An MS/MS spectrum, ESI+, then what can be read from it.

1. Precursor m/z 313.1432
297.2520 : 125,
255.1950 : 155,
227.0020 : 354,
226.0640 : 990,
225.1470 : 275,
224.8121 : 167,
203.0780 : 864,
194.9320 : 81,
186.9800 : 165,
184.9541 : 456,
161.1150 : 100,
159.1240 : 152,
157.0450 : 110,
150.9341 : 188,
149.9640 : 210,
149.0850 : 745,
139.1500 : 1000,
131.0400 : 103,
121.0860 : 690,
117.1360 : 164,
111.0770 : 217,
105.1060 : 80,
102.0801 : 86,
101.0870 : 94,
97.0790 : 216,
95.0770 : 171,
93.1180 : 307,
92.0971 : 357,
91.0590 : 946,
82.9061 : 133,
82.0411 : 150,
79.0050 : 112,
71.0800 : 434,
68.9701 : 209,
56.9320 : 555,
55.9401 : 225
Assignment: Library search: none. No confident formula. Elutes at 3294 s.

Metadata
Sample origin: Homo sapiens
Acquired on: Orbitrap Eclipse
Sample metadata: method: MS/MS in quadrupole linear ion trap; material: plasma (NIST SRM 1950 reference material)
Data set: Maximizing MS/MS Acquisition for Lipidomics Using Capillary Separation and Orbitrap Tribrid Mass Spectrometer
